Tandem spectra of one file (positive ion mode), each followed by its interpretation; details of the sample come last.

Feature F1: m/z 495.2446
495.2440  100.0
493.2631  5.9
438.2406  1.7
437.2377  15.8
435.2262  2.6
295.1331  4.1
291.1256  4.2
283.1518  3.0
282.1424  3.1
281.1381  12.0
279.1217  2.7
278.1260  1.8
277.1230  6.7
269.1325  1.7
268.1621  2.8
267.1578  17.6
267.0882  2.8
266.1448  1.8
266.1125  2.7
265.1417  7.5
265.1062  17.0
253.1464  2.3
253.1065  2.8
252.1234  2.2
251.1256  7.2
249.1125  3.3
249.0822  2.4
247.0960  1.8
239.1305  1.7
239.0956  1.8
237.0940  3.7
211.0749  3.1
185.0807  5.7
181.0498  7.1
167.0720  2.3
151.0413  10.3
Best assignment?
Mass differences fit C2H4O2 to 435.2262. Eluted at 3.2 min.

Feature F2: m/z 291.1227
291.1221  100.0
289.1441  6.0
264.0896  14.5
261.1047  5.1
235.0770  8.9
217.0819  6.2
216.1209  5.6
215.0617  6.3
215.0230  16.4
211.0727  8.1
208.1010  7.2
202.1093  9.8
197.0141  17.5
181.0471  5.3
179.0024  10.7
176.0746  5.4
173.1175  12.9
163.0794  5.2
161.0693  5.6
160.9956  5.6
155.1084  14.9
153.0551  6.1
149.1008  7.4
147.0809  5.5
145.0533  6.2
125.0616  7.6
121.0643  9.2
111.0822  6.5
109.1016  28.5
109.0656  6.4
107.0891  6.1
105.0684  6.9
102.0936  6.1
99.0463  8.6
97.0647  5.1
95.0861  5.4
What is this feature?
Ion formula probably C16H19O5+. Eluted at 3.2 min.

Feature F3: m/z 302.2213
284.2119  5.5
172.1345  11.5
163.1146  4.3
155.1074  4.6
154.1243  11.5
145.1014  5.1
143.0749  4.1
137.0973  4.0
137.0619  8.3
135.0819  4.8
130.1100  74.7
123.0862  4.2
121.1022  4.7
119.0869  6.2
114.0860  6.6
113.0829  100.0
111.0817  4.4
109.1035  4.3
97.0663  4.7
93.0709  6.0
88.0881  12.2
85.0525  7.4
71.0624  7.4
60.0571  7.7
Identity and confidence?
Fragments with one fitting formula: 154.1243 C9H16NO+, 145.1014 C11H13+, 119.0869 C9H11+, 93.0709 C7H9+, 88.0881 C3H10N3+. Eluted at 3.2 min.

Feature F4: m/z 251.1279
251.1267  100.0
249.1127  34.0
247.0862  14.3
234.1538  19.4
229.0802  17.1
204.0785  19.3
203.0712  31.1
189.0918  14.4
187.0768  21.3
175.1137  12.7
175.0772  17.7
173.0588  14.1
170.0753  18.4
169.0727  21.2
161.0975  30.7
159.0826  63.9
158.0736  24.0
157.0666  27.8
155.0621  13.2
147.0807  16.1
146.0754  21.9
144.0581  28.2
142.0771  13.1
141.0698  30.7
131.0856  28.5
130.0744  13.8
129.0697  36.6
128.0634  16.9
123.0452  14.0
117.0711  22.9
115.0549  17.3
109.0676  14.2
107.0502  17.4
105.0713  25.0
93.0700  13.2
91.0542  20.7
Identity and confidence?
Mass differences fit C6H10O4 to 105.0713. Fragments with one fitting formula: 131.0856 C10H11+, 123.0452 C7H7O2+, 117.0711 C9H9+, 115.0549 C9H7+, 107.0502 C7H7O+, 105.0713 C8H9+, 93.0700 C7H9+, 91.0542 C7H7+. Commonly read as 91.0542 (benzyl or tropylium), though other structures fit. Eluted at 3.2 min.

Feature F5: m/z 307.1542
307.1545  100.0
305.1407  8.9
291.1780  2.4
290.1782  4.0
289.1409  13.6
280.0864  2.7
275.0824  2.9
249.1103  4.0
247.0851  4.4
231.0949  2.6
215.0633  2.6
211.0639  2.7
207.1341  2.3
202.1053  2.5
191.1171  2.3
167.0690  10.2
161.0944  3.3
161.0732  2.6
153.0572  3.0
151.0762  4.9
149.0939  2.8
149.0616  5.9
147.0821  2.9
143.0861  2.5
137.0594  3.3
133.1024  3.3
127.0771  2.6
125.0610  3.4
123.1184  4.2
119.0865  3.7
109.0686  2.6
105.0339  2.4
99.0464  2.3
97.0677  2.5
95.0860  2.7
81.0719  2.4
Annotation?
Ion formula C17H23O5+; adduct and structure open. Eluted at 3.3 min.

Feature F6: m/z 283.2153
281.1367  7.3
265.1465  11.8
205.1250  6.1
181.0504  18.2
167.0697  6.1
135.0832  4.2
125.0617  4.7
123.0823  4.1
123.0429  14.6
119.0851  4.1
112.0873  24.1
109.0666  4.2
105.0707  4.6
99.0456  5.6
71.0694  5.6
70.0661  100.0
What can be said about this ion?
Fragments with one fitting formula: 70.0661 C4H8N+. Commonly read as 70.0661 (proline immonium), though other structures fit. Eluted at 3.3 min.

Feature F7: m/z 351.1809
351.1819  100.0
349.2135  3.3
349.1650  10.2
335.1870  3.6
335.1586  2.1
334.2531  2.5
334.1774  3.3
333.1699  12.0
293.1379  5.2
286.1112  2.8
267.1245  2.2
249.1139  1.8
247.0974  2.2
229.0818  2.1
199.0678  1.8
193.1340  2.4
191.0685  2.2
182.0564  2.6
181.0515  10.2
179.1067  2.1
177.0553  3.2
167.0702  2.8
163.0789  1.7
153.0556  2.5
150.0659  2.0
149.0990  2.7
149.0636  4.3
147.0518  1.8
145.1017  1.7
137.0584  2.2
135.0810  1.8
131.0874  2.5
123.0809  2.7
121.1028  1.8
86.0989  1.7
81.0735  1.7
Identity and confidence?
C19H27O6+; most likely C19H26O6 as [M+H]+. No structure assigned. Eluted at 3.3 min.
Assigned peaks: 351.1819 = precursor; 334.1774 = C19H26O5+•; 333.1699 = C19H25O5+ (H2O lost); 293.1379 = C16H21O5+ (C3H6O lost); 267.1245 = C14H19O5+ (C5H8O lost); 249.1139 = C14H17O4+; 247.0974 = C14H15O4+; 181.0515 = C9H9O4+; 179.1067 = C11H15O2+; 177.0553 = C10H9O3+; 167.0702 = C9H11O3+; 153.0556 = C8H9O3+; 145.1017 = C11H13+; 135.0810 = C9H11O+; 131.0874 = C10H11+; 123.0809 = C8H11O+; 121.1028 = C9H13+

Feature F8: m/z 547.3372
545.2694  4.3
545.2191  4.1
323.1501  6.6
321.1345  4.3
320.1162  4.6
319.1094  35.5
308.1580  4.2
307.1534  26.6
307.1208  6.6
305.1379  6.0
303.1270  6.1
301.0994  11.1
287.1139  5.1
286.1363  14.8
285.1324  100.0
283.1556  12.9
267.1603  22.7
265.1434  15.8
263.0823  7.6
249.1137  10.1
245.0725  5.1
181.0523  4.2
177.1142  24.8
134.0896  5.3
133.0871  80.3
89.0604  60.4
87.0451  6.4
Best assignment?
Fragments with one fitting formula: 133.0871 C6H13O3+, 89.0604 C4H9O2+, 87.0451 C4H7O2+. Commonly read as 133.0871 (polyethylene glycol unit), 89.0604 (polyethylene glycol unit), though other structures fit. Eluted at 3.3 min.

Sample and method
Species named by the depositors: Mus musculus
MS platform: impact
Preparation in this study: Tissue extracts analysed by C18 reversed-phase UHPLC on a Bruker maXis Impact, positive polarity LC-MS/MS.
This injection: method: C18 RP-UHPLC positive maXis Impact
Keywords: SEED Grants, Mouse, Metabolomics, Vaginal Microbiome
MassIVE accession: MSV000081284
